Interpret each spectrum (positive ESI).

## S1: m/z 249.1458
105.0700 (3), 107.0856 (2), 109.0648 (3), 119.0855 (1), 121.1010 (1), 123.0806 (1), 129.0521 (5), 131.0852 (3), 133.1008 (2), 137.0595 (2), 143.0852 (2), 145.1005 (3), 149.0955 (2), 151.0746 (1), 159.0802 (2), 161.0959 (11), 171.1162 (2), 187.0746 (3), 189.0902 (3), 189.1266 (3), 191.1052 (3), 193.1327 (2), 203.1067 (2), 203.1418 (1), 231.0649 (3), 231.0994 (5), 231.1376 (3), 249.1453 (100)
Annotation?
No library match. No formula scored well. Low-mass fragments fit 123.0806 C8H11O+, 109.0648 C7H9O+, 107.0856 C8H11+. It comes off at 3.0 min.

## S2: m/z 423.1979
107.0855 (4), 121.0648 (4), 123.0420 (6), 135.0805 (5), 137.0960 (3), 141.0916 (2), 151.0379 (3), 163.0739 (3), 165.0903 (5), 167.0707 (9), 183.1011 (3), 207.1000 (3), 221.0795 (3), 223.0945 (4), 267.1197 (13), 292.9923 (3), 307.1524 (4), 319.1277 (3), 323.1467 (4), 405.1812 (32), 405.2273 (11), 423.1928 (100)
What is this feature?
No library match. No formula scored well. Low-mass fragments fit 167.0707 C9H11O3+, 137.0960 C9H13O+, 135.0805 C9H11O+, 121.0648 C8H9O+, 107.0855 C8H11+. It comes off at 3.0 min.

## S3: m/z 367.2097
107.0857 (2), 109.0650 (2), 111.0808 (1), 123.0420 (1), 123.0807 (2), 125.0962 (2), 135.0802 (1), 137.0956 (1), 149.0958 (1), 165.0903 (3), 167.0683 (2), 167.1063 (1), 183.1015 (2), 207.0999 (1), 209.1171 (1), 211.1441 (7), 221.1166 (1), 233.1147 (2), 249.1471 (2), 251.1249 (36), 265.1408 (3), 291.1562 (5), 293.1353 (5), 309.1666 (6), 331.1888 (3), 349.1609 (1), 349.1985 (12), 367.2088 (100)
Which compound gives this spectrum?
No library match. No formula scored well. Low-mass fragments fit 125.0962 C8H13O+, 123.0807 C8H11O+, 109.0650 C7H9O+. It comes off at 3.0 min.

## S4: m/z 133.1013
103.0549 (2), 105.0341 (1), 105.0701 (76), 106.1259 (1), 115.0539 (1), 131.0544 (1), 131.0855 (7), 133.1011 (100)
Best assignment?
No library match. No formula scored well. Low-mass fragments fit 131.0855 C10H11+, 105.0701 C8H9+. It comes off at 3.1 min.

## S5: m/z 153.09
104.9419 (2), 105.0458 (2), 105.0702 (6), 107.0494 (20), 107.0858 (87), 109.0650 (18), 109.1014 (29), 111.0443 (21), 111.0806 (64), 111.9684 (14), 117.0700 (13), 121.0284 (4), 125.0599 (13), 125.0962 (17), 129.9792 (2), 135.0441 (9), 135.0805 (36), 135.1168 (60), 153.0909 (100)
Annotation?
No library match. No formula scored well. Low-mass fragments fit 135.0805 C9H11O+, 125.0962 C8H13O+, 125.0599 C7H9O2+, 111.0806 C7H11O+, 111.0443 C6H7O2+, 109.1014 C8H13+, 109.0650 C7H9O+, 107.0858 C8H11+, 107.0494 C7H7O+, 105.0702 C8H9+. It comes off at 3.1 min.

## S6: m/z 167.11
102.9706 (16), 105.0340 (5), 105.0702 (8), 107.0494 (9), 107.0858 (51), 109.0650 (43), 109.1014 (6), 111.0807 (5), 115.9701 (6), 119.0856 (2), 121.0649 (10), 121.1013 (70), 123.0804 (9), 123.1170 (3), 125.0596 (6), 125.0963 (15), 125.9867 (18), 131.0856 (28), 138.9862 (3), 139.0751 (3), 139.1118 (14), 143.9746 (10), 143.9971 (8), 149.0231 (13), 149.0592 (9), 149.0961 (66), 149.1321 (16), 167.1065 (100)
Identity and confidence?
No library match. No formula scored well. It comes off at 3.1 min.

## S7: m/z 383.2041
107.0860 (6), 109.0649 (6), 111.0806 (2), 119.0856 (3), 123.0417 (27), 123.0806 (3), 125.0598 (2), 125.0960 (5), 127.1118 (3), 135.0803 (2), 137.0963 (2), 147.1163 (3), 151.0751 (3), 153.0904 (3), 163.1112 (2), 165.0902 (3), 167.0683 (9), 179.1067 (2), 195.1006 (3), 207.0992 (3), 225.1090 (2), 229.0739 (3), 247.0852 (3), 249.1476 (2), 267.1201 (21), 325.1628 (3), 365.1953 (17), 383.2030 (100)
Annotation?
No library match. No formula scored well. Low-mass fragments fit 147.1163 C11H15+, 137.0963 C9H13O+, 135.0803 C9H11O+, 127.1118 C8H15O+, 125.0960 C8H13O+, 125.0598 C7H9O2+, 123.0806 C8H11O+, 119.0856 C9H11+, 111.0806 C7H11O+, 109.0649 C7H9O+, 107.0860 C8H11+. It comes off at 3.1 min.

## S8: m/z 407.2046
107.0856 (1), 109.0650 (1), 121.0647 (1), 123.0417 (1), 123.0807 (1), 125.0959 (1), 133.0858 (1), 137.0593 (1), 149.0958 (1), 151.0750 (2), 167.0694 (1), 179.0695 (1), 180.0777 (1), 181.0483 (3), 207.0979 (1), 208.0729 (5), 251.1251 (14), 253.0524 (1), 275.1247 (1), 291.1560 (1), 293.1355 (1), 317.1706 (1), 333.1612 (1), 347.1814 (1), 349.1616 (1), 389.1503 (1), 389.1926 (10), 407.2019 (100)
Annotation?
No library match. No formula scored well. Low-mass fragments fit 133.0858 C6H13O3+, 125.0959 C8H13O+, 109.0650 C7H9O+, 107.0856 C8H11+. It comes off at 3.1 min.

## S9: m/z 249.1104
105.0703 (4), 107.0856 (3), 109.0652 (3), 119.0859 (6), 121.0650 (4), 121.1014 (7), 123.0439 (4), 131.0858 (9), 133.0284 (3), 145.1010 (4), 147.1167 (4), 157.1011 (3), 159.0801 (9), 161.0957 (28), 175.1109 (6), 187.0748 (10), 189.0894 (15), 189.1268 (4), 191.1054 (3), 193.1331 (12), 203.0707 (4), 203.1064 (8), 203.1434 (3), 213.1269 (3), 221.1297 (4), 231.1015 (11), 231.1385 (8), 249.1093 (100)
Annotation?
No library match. No formula scored well. Low-mass fragments fit 157.1011 C12H13+, 147.1167 C11H15+, 145.1010 C11H13+, 131.0858 C10H11+, 123.0439 C7H7O2+, 121.0650 C8H9O+, 119.0859 C9H11+, 109.0652 C7H9O+, 107.0856 C8H11+, 105.0703 C8H9+. It comes off at 3.2 min.

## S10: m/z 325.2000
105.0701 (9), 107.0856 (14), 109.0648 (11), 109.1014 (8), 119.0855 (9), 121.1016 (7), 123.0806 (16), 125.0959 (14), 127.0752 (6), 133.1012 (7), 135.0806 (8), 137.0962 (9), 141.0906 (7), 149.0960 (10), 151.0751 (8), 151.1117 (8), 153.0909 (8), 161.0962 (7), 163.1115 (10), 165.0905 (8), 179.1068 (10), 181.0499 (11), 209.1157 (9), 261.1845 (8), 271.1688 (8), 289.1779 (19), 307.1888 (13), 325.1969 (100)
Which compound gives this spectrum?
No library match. No formula scored well. Low-mass fragments fit 163.1115 C11H15O+, 151.1117 C10H15O+, 149.0960 C10H13O+, 141.0906 C8H13O2+, 137.0962 C9H13O+, 135.0806 C9H11O+, 133.1012 C10H13+, 127.0752 C7H11O2+, 125.0959 C8H13O+, 123.0806 C8H11O+, 119.0855 C9H11+, 109.1014 C8H13+, 109.0648 C7H9O+, 107.0856 C8H11+, 105.0701 C8H9+. It comes off at 3.2 min.

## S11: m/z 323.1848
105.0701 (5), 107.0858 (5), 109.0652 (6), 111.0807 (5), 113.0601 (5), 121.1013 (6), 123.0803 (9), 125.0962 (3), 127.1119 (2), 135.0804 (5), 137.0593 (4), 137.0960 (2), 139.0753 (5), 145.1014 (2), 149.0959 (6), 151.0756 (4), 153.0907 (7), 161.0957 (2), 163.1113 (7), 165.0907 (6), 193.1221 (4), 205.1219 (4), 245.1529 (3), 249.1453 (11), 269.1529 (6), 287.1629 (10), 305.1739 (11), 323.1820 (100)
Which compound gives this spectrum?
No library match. No formula scored well. Low-mass fragments fit 163.1113 C11H15O+, 151.0756 C9H11O2+, 149.0959 C10H13O+, 145.1014 C11H13+, 137.0960 C9H13O+, 135.0804 C9H11O+, 127.1119 C8H15O+, 125.0962 C8H13O+, 123.0803 C8H11O+, 113.0601 C6H9O2+, 111.0807 C7H11O+, 109.0652 C7H9O+, 107.0858 C8H11+, 105.0701 C8H9+. It comes off at 3.2 min.

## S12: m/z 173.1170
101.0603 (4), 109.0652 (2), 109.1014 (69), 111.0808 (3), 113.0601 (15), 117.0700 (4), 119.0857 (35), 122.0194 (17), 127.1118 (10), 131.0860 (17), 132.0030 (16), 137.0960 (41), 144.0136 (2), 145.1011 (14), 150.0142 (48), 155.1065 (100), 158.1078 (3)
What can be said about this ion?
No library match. No formula scored well. Low-mass fragments fit 155.1065 C9H15O2+, 127.1118 C8H15O+, 113.0601 C6H9O2+, 109.1014 C8H13+. It comes off at 3.2 min.

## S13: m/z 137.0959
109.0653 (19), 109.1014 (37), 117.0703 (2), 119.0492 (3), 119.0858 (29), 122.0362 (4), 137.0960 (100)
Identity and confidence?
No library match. No formula scored well. Low-mass fragments fit 119.0858 C9H11+, 109.1014 C8H13+, 109.0653 C7H9O+. It comes off at 3.2 min.

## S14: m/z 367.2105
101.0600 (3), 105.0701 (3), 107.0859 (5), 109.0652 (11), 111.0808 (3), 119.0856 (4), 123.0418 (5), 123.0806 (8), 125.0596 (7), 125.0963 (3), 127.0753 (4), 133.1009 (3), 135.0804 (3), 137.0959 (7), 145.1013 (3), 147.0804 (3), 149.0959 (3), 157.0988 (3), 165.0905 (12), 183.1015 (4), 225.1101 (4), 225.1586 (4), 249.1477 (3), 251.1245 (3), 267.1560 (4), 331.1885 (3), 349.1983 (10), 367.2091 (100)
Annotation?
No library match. No formula scored well. Low-mass fragments fit 149.0959 C10H13O+, 145.1013 C11H13+, 137.0959 C9H13O+, 135.0804 C9H11O+, 133.1009 C10H13+, 127.0753 C7H11O2+, 125.0963 C8H13O+, 125.0596 C7H9O2+, 123.0806 C8H11O+, 119.0856 C9H11+, 111.0808 C7H11O+, 109.0652 C7H9O+, 107.0859 C8H11+, 105.0701 C8H9+, 101.0600 C5H9O2+. It comes off at 3.2 min.

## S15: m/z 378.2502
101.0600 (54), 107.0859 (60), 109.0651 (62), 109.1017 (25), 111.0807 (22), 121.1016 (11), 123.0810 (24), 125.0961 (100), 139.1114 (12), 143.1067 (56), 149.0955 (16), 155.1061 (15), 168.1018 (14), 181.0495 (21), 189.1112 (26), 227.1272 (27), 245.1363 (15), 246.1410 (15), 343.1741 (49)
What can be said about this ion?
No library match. No formula scored well. Low-mass fragments fit 155.1061 C9H15O2+, 149.0955 C10H13O+, 143.1067 C8H15O2+, 139.1114 C9H15O+, 125.0961 C8H13O+, 111.0807 C7H11O+, 109.1017 C8H13+, 109.0651 C7H9O+, 107.0859 C8H11+, 101.0600 C5H9O2+. It comes off at 3.2 min.

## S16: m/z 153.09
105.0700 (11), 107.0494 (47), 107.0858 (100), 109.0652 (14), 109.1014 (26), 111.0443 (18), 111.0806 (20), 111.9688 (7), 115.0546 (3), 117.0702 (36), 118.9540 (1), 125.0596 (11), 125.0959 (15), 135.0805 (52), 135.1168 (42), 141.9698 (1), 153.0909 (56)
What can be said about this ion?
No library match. No formula scored well. Low-mass fragments fit 135.0805 C9H11O+, 125.0959 C8H13O+, 125.0596 C7H9O2+, 111.0806 C7H11O+, 111.0443 C6H7O2+, 109.1014 C8H13+, 109.0652 C7H9O+, 107.0858 C8H11+, 107.0494 C7H7O+, 105.0700 C8H9+. It comes off at 3.3 min.

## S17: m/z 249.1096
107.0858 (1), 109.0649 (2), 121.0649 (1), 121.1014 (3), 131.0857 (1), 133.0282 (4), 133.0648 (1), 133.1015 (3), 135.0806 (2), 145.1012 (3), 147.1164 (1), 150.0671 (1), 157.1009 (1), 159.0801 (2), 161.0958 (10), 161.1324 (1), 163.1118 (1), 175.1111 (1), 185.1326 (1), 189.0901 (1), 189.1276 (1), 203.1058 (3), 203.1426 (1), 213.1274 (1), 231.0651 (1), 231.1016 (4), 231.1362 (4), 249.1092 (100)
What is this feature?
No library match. No formula scored well. Low-mass fragments fit 163.1118 C11H15O+, 147.1164 C11H15+, 135.0806 C9H11O+, 133.1015 C10H13+, 121.0649 C8H9O+, 109.0649 C7H9O+, 107.0858 C8H11+. It comes off at 3.3 min.

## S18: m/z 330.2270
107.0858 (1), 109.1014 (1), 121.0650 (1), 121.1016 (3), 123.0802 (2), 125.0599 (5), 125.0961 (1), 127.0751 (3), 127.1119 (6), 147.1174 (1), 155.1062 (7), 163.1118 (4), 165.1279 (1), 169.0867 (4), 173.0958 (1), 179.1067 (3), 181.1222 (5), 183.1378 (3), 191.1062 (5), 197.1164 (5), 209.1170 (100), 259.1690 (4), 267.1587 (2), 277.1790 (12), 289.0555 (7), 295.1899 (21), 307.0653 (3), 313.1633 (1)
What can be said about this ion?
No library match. No formula scored well. Low-mass fragments fit 155.1062 C9H15O2+, 127.1119 C8H15O+, 125.0599 C7H9O2+. It comes off at 3.3 min.

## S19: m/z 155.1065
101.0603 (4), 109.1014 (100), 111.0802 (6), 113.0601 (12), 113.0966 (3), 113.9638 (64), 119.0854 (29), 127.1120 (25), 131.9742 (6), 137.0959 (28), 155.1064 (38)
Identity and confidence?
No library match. No formula scored well. Low-mass fragments fit 137.0959 C9H13O+, 127.1120 C8H15O+, 113.0601 C6H9O2+, 111.0802 C7H11O+, 109.1014 C8H13+. It comes off at 3.3 min.

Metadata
Organisms in the study include: Homo sapiens, Felis catus
Instrument: qExactive
Method: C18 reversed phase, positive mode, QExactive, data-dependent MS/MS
Extract: 70% methanol swab extract
Project: Fermentation Festival Samples GNPS
Repository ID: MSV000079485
